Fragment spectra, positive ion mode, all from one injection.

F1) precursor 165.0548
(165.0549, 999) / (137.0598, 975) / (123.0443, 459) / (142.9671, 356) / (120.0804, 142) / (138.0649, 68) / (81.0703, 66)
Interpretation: Precursor loses CO to 137.0598, C2H2O to 123.0443. Low-mass fragments fit 123.0443 C7H7O2+. Formula: undetermined. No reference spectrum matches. Observed at 1.2 min.

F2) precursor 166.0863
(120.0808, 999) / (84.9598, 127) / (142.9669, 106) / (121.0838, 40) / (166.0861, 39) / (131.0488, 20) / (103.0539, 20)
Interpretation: Tentatively Phenylalanine, NC(Cc1ccccc1)C(=O)O or a related isomer (C9H11NO2, [M+H]+). Class: Carboxylic acids and derivatives. (p = 0.50). Observed at 2.0 min.
Annotated peaks: m/z 120.0808 C8H10N+ loss of CH2O2; m/z 166.0861 precursor
Structure candidates for C9H11NO2 [M+H]+, most likely first: Phenylalanine, NC(Cc1ccccc1)C(=O)O (45%); none of these (55%)

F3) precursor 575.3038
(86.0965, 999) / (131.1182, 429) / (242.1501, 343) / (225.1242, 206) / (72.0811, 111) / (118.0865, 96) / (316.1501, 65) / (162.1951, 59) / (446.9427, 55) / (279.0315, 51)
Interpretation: C24H43N6O10+; most likely C24H42N6O10 as [M+H]+. No structure assigned. Class: Carboxylic acids and derivatives. (p = 0.89). Observed at 2.1 min.
Annotated peaks: m/z 72.0811 C4H10N+; m/z 86.0965 C5H12N+; m/z 118.0865 C5H12NO2+; m/z 131.1182 C6H15N2O+; m/z 225.1242 C11H17N2O3+; m/z 242.1501 C11H20N3O3+; m/z 316.1501 C13H22N3O6+

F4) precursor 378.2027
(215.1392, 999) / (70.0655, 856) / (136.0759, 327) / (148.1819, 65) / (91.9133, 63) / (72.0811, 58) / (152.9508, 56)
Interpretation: Tentatively Tyr-Pro-Val, CC(C)C(NC(=O)C1CCCN1C(=O)C(N)Cc1ccc(O)cc1)C(=O)O or a related isomer (C19H27N3O5, [M+H]+). Class: Carboxylic acids and derivatives. (p = 0.69). Observed at 2.2 min.
Annotated peaks: m/z 70.0655 C4H8N+; m/z 72.0811 C4H10N+; m/z 136.0759 C8H10NO+; m/z 215.1392 C10H19N2O3+
Structure candidates for C19H27N3O5 [M+H]+, most likely first: Tyr-Pro-Val, CC(C)C(NC(=O)C1CCCN1C(=O)C(N)Cc1ccc(O)cc1)C(=O)O (69%); none of these (31%)

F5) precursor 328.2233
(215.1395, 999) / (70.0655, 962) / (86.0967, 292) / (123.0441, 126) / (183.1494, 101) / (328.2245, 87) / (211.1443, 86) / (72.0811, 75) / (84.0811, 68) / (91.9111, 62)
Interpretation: Tentatively CCC(C)C(NC(=O)C1CCCN1C(=O)C(N)C(C)C)C(=O)O or a related isomer (C16H29N3O4, [M+H]+). (p = 0.52). Observed at 2.2 min.
Annotated peaks: m/z 70.0655 C4H8N+; m/z 72.0811 C4H10N+; m/z 84.0811 C5H10N+; m/z 86.0967 C5H12N+; m/z 123.0441 C7H7O2+; m/z 183.1494 C10H19N2O+; m/z 211.1443 C11H19N2O2+; m/z 215.1395 C10H19N2O3+; m/z 328.2245 precursor
Structure candidates for C16H29N3O4 [M+H]+, most likely first: Ile-Pro-Val, CCC(C)C(N)C(=O)N1CCCC1C(=O)NC(C(=O)O)C(C)C (28%); Leu-Pro-Val, CC(C)CC(N)C(=O)N1CCCC1C(=O)NC(C(=O)O)C(C)C (10%); CCC(C)C(NC(=O)C1CCCN1C(=O)C(N)C(C)C)C(=O)O (3%); none of these (59%)

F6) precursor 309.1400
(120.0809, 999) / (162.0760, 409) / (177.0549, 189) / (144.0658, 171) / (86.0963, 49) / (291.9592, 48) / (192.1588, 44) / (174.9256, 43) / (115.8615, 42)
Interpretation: Low-mass fragments fit 144.0658 C6H10NO3+, 120.0809 C8H10N+. Often a marker: 120.0809 (phenylalanine immonium); isomers are possible. Candidate ion formulas, none certain: C10H21N4O7+ 0.49. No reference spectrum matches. Observed at 2.2 min.

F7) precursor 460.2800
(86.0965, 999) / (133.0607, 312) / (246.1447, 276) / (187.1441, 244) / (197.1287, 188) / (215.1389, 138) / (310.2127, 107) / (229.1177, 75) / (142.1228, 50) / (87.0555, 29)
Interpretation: Best ion formula, uncertain: C23H43NO6P+. This spectrum alone may not be enough to confirm it. Observed at 2.3 min.

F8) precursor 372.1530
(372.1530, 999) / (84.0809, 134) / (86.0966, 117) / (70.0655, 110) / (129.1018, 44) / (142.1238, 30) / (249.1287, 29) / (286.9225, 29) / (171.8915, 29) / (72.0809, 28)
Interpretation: Best ion formula, uncertain: C17H23N3NaO5+. Another ion of the same compound would help confirm this. (p = 0.65). Observed at 2.4 min.
Annotated peaks: m/z 70.0655 C4H8N+; m/z 72.0809 C4H10N+; m/z 84.0809 C5H10N+; m/z 86.0966 C5H12N+; m/z 129.1018 C6H13N2O+; m/z 372.1530 precursor

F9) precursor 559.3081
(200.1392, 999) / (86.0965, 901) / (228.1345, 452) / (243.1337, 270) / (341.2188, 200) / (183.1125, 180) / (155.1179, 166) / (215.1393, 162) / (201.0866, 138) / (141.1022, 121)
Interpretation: C24H43N6O9+; most likely C24H42N6O9 as [M+H]+. No structure assigned. (p = 0.90). Observed at 2.7 min.
Annotated peaks: m/z 86.0965 C5H12N+; m/z 141.1022 C7H13N2O+; m/z 155.1179 C8H15N2O+; m/z 183.1125 C9H15N2O2+; m/z 200.1392 C9H18N3O2+; m/z 201.0866 C8H13N2O4+; m/z 215.1393 C10H19N2O3+; m/z 228.1345 C10H18N3O3+; m/z 243.1337 C11H19N2O4+; m/z 341.2188 C16H29N4O4+

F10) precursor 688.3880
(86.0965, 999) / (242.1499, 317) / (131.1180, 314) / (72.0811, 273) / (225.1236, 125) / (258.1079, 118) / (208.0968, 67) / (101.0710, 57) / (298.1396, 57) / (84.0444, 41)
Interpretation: C30H54N7O11+; most likely C30H53N7O11 as [M+H]+. No structure assigned. (p = 0.73). Observed at 2.8 min.
Annotated peaks: m/z 72.0811 C4H10N+; m/z 84.0444 C4H6NO+; m/z 86.0965 C5H12N+; m/z 101.0710 C4H9N2O+; m/z 131.1180 C6H15N2O+; m/z 208.0968 C11H14NO3+; m/z 225.1236 C11H17N2O3+; m/z 242.1499 C11H20N3O3+; m/z 258.1079 C10H16N3O5+; m/z 298.1396 C13H20N3O5+

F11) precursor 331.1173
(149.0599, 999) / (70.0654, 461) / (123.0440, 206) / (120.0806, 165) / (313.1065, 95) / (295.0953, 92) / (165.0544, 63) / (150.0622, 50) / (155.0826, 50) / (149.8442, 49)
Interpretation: Low-mass fragments fit 123.0440 C7H7O2+, 120.0806 C8H10N+, 70.0654 C4H8N+. Often a marker: 120.0806 (phenylalanine immonium), 70.0654 (proline immonium); isomers are possible. Formula: undetermined. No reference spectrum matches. Observed at 3.0 min.

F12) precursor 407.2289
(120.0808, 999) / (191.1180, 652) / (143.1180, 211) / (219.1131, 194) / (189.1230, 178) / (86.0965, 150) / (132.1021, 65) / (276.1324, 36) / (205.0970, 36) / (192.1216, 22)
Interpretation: C20H31N4O5+; most likely C20H30N4O5 as [M+H]+. No structure assigned. Class: Polypeptides. (p = 1.00). Observed at 3.1 min.
Annotated peaks: m/z 86.0965 C5H12N+; m/z 120.0808 C8H10N+; m/z 132.1021 C6H14NO2+; m/z 143.1180 C7H15N2O+; m/z 189.1230 C8H17N2O3+; m/z 191.1180 C11H15N2O+; m/z 219.1131 C12H15N2O2+
Structure candidates for C20H30N4O5 [M+H]+, most likely first: CCC(C)C(NC(=O)CNC(=O)C(Cc1ccccc1)NC(=O)C(C)N)C(=O)O (in silico) (10%); CC(C)CC(NC(=O)CNC(=O)C(Cc1ccccc1)NC(=O)C(C)N)C(=O)O (in silico) (3%); none of these (87%)

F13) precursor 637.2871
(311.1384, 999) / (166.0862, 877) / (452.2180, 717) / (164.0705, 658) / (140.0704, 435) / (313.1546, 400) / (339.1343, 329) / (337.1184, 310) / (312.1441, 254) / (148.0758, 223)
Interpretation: Best ion formula, uncertain: C33H41N4O9+. A better scan would help confirm this. (p = 0.62). Observed at 3.1 min.
Annotated peaks: m/z 140.0704 C7H10NO2+; m/z 148.0758 C9H10NO+; m/z 164.0705 C9H10NO2+; m/z 166.0862 C9H12NO2+; m/z 311.1384 C18H19N2O3+; m/z 313.1546 C18H21N2O3+; m/z 337.1184 C19H17N2O4+; m/z 339.1343 C19H19N2O4+; m/z 452.2180 C25H30N3O5+

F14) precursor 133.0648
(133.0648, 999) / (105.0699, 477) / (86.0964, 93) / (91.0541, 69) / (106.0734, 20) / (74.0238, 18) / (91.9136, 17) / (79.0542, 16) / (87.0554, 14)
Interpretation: Precursor loses CO to 105.0699, C2H2O to 91.0541. Low-mass fragments fit 105.0699 C8H9+, 91.0541 C7H7+, 86.0964 C5H12N+. Often a marker: 86.0964 (leucine or isoleucine immonium); isomers are possible. Formula: undetermined. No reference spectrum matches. Observed at 3.2 min.

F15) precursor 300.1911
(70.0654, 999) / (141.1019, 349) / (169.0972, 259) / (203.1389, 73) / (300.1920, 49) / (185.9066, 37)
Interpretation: C14H26N3O4+; most likely C14H25N3O4 as [M+H]+. No structure assigned. (p = 0.85). Observed at 3.9 min.
Annotated peaks: m/z 70.0654 C4H8N+; m/z 141.1019 C7H13N2O+; m/z 169.0972 C8H13N2O2+; m/z 203.1389 C9H19N2O3+ loss of C5H7NO; m/z 300.1920 precursor
Structure candidates for C14H25N3O4 [M+H]+, most likely first: Ala-Pro-Leu, CC(C)CC(NC(=O)C1CCCN1C(=O)C(C)N)C(=O)O (33%); Pro-Ala-Ile, CCC(C)C(NC(=O)C(C)NC(=O)C1CCCN1)C(=O)O (12%); Ala-Pro-Ile, CCC(C)C(NC(=O)C1CCCN1C(=O)C(C)N)C(=O)O (5%); none of these (50%)

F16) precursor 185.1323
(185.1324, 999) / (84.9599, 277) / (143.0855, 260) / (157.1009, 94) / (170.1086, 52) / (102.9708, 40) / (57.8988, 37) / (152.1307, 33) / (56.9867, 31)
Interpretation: Best ion formula, uncertain: C14H17+. Observed at 4.2 min.

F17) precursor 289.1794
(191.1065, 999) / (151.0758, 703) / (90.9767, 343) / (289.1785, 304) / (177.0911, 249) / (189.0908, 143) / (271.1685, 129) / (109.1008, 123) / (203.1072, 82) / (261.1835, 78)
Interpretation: C18H25O3+; most likely C18H24O3 as [M+H]+. No structure assigned. (p = 0.77). Observed at 5.2 min.
Annotated peaks: m/z 109.1008 C8H13+; m/z 151.0758 C9H11O2+; m/z 177.0911 C11H13O2+; m/z 189.0908 C12H13O2+; m/z 191.1065 C12H15O2+ loss of C6H10O; m/z 203.1072 C13H15O2+ loss of C5H10O; m/z 271.1685 C18H23O2+ loss of H2O; m/z 289.1785 precursor

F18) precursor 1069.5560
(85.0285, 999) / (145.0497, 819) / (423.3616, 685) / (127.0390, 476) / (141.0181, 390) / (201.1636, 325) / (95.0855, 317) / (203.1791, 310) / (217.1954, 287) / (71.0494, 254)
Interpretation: [M+H]+ of C54H84O21; probably Soyasaponin bg, CC1=C(O)C(=O)CC(OC2CC(C)(C)CC3C4=CCC5C6(C)CCC(OC7OC(C(=O)O)C(O)C(O)C7OC7OC(CO)C(O)C(O)C7OC7OC(C)C(O)C(O)C7O)C(C)(CO)C6CCC5(C)C4(C)CCC23C)O1 or a near isomer. (p = 0.89). Observed at 5.3 min.
Annotated peaks: m/z 71.0494 C4H7O+; m/z 85.0285 C4H5O2+; m/z 95.0855 C7H11+; m/z 127.0390 C6H7O3+; m/z 141.0181 C6H5O4+; m/z 145.0497 C6H9O4+; m/z 201.1636 C15H21+; m/z 203.1791 C15H23+; m/z 217.1954 C16H25+; m/z 423.3616 C30H47O+
Structure candidates, most likely first: Soyasaponin bg, CC1=C(O)C(=O)CC(OC2CC(C)(C)CC3C4=CCC5C6(C)CCC(OC7OC(C(=O)O)C(O)C(O)C7OC7OC(CO)C(O)C(O)C7OC7OC(C)C(O)C(O)C7O)C(C)(CO)C6CCC5(C)C4(C)CCC23C)O1 as [M+H]+ (21%); Primulic acid, CC1OC(OC2C(OC3CCC4(C)C(CCC5(C)C4CC=C4C6CC(C)(C)CCC6(CO)C(O)CC45C)C3(C)C)OC(C(=O)O)C(OC3OC(COC4OC(CO)C(O)C(O)C4O)C(O)C(O)C3O)C2O)C(O)C(O)C1O as [M+H-2H2O]+ (3%); none of these (76%)

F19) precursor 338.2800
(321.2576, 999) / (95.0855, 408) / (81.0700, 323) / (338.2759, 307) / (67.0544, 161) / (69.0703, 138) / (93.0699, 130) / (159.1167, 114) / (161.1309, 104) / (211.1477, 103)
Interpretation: Best ion formula, uncertain: C19H36N3O2+. (p = 0.77). Observed at 5.7 min.
Annotated peaks: m/z 67.0544 C5H7+; m/z 69.0703 C5H9+; m/z 81.0700 C6H9+; m/z 93.0699 C7H9+; m/z 95.0855 C7H11+; m/z 159.1167 C12H15+

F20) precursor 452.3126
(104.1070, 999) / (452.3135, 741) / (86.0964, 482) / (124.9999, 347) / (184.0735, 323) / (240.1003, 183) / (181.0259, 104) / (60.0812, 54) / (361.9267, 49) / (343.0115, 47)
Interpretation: C22H47NO6P+; most likely C22H46NO6P as [M+H]+. No structure assigned. Class: Glycerophospholipids. (p = 0.97). Observed at 5.8 min.
Annotated peaks: m/z 60.0812 C3H10N+; m/z 86.0964 C5H12N+; m/z 104.1070 C5H14NO+; m/z 124.9999 C2H6O4P+; m/z 181.0259 C5H10O5P+; m/z 184.0735 C5H15NO4P+; m/z 240.1003 C8H19NO5P+; m/z 452.3135 precursor

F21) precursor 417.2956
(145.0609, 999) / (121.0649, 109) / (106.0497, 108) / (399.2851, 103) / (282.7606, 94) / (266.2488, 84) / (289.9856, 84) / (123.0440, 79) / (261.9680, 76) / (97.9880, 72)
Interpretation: C21H41N2O6+; most likely C21H40N2O6 as [M+H]+. No structure assigned. Class: Carboxylic acids and derivatives. A better scan would help confirm this. (p = 0.89). Observed at 6.0 min.
Annotated peaks: m/z 97.9880 C3NO3+; m/z 106.0497 C3H8NO3+; m/z 121.0649 C8H9O+; m/z 123.0440 C7H7O2+; m/z 145.0609 C5H9N2O3+; m/z 266.2488 C17H32NO+; m/z 399.2851 C21H39N2O5+ loss of H2O
Structure candidates for C21H40N2O6 [M+H]+, most likely first: CCCCCCCCCCCCCC(O)CC(=O)NCC(=O)NC(CO)C(=O)O (in silico) (12%); CC(C)CCCCCCCCCCC(O)CC(=O)NCC(=O)NC(CO)C(=O)O (in silico) (5%); none of these (83%)

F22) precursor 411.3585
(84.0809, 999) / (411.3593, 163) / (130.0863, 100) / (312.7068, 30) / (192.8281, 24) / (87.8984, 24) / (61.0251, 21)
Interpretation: Tentatively the lipid FA 18:1 amide of lysine (C24H46N2O3, [M+H]+). (p = 0.51). Observed at 6.3 min.
Annotated peaks: m/z 84.0809 C5H10N+; m/z 130.0863 C6H12NO2+; m/z 411.3593 precursor

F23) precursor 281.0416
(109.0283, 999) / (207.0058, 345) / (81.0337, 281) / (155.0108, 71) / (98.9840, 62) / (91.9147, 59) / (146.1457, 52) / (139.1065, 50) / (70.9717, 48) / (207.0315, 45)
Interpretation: Candidate ion formulas, none certain: C9H14O8P+ 0.68; C14H10NaO5+ 0.17. If right, neutral C9H13O8P, [M+H]+. If C9H14O8P+: fragment formulas: 207.0058 C6H8O6P+, 155.0108 C3H8O5P+, 109.0283 C6H5O2+, 98.9840 H4O4P+, 81.0337 C5H5O+. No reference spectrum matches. Observed at 6.6 min.

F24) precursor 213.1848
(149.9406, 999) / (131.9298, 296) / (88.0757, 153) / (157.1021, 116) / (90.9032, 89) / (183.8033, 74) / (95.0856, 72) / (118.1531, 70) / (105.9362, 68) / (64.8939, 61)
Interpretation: Reads as inorganic or metal-containing ion. (p = 0.80). Observed at 7.0 min.

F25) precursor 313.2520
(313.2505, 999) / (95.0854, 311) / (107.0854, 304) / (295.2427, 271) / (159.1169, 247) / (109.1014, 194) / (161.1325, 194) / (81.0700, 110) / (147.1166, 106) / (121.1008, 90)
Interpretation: Precursor loses H2O to 295.2427. Low-mass fragments fit 161.1325 C12H17+, 159.1169 C12H15+, 147.1166 C11H15+, 121.1008 C9H13+, 109.1014 C8H13+, 107.0854 C8H11+, 95.0854 C7H11+, 81.0700 C6H9+. Formula: undetermined. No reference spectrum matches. Observed at 7.1 min.

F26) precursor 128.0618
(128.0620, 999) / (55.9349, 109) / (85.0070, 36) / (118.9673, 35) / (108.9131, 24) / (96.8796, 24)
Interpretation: Reads as inorganic or metal-containing ion. A better scan would help confirm this. (p = 0.78). Observed at 7.1 min.

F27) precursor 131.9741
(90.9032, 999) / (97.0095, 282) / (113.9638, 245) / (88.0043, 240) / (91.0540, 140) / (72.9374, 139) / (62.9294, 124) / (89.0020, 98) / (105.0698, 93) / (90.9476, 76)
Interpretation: Reads as inorganic or metal-containing ion. A better scan would help confirm this. (p = 0.78). Observed at 7.2 min.

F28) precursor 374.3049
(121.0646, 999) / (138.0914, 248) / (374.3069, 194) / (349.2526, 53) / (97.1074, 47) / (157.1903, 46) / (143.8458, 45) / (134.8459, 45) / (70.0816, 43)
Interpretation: C24H40NO2+; most likely C24H39NO2 as [M+H]+. No structure assigned. Class: Phenols. (p = 0.72). Observed at 7.4 min.
Annotated peaks: m/z 121.0646 C8H9O+; m/z 138.0914 C8H12NO+; m/z 374.3069 precursor

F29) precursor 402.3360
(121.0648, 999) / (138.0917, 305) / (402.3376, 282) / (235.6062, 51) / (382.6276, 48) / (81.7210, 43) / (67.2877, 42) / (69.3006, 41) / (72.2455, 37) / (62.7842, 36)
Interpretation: C26H44NO2+; most likely C26H43NO2 as [M+H]+. No structure assigned. Class: Phenols. (p = 0.94). Observed at 8.1 min.
Annotated peaks: m/z 121.0648 C8H9O+; m/z 138.0917 C8H12NO+; m/z 402.3376 precursor

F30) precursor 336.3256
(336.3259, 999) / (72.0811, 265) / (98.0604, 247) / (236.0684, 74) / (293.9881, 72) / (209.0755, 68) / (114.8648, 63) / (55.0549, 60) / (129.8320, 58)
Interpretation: Probably FA 18:1 amide of pyrrolidine, C22H41NO, as [M+H]+. A better scan would help confirm this. (p = 0.73). Observed at 8.8 min.
Annotated peaks: m/z 55.0549 C4H7+; m/z 72.0811 C4H10N+; m/z 98.0604 C5H8NO+; m/z 336.3259 precursor

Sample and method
Sample origin: Mus musculus
Instrument: Q Exactive
Method: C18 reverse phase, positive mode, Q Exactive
Strain: C57BL/6N
Time: day 62
Social defeat: SD
Treatment: vehicle (borate-buffered saline)
Latitude and longitude as deposited: 40.10 N, 107.25 W
Setting: chronic disruption of rhythms
Material: feces
Study: ONR Primary - Stool
Tags: GNPS, stool, sleep, metabolomics
MassIVE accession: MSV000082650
